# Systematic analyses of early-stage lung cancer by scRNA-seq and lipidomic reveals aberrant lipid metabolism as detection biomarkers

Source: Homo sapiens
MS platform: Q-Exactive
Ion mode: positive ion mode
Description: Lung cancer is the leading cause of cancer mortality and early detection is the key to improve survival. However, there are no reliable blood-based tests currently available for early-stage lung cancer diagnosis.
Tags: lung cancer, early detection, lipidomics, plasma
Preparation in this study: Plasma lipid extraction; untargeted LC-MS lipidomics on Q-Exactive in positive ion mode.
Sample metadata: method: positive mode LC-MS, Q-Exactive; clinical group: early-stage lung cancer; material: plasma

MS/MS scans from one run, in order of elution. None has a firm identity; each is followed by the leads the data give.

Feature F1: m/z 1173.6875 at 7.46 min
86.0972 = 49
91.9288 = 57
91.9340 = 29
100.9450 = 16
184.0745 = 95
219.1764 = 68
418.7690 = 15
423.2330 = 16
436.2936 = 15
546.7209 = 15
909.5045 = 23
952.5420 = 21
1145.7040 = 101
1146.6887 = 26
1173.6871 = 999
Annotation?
Mass differences fit CO to 1145.7040. By mass alone: 86.0972 C5H12N+.

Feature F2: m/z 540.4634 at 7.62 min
59.0613 = 634
69.0708 = 88 (C5H9+)
73.0292 = 251 (C3H5O2+)
81.0706 = 119 (C6H9+)
83.0863 = 123 (C6H11+)
85.1017 = 95 (C6H13+)
88.1129 = 100 (C5H14N+)
89.0604 = 119
91.9312 = 83
95.0863 = 104 (C7H11+)
97.1025 = 86 (C7H13+)
109.1017 = 121 (C8H13+)
111.0450 = 113 (C6H7O2+)
133.0858 = 76
189.1646 = 78 (C14H21+)
225.1851 = 93 (C14H25O2+)
505.4250 = 999 (C32H57O4+ (loss of H2O + NH3))
506.4297 = 152
Best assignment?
Tentative composition C32H62NO5+. This spectrum alone may not be enough to confirm it.

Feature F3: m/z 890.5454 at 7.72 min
69.0657 = 20
73.0289 = 23
86.0971 = 195 (C5H12N+)
91.9309 = 43
125.0006 = 58
136.9299 = 28
184.0737 = 999
198.0893 = 51
329.9297 = 26
333.9379 = 26
334.8130 = 25
407.1263 = 28
890.5345 = 123
Annotation?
Tentative composition C47H82NNaO11P+. Another ion of the same compound would help confirm this.

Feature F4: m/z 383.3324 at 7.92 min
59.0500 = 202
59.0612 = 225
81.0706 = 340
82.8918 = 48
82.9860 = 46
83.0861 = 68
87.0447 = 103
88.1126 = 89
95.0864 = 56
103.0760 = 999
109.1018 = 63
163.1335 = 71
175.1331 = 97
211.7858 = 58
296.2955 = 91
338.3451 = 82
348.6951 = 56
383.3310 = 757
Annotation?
By mass alone: 163.1335 C8H19O3+, 109.1018 C8H13+, 95.0864 C7H11+, 88.1126 C5H14N+, 87.0447 C4H7O2+, 83.0861 C6H11+, 81.0706 C6H9+, 59.0612 C2H7N2+, 59.0500 C3H7O+.

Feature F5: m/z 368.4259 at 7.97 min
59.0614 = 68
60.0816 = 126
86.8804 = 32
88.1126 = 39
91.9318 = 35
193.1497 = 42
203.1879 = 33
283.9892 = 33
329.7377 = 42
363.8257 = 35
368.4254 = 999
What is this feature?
Tentative composition C25H54N+.

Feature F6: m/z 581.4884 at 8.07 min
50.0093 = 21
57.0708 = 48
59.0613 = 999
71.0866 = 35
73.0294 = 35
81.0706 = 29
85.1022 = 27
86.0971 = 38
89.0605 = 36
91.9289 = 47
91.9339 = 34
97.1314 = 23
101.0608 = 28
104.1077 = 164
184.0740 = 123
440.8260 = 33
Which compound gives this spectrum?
Ranked ion formulas (unconfirmed): C34H65N2O5+, score 0.49. By mass alone: 104.1077 C5H14NO+, 59.0613 C2H7N2+.

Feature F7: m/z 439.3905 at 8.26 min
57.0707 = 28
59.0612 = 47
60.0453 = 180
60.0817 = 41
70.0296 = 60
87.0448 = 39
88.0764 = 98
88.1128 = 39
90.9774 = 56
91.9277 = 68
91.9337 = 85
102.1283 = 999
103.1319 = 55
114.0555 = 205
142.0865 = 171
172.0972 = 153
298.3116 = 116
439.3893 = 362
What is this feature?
Ranked ion formulas (unconfirmed): C26H51N2O3+, score 0.49. By mass alone: 114.0555 C5H8NO2+, 102.1283 C6H16N+, 88.0764 C4H10NO+, 70.0296 C3H4NO+, 60.0453 C2H6NO+.

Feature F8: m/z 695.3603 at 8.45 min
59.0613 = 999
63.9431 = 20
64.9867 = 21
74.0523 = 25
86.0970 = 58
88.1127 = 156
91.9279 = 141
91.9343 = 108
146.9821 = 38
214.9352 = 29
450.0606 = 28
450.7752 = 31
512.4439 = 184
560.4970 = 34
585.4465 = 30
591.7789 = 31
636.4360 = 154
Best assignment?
By mass alone: 88.1127 C5H14N+, 86.0970 C5H12N+, 59.0613 C2H7N2+.
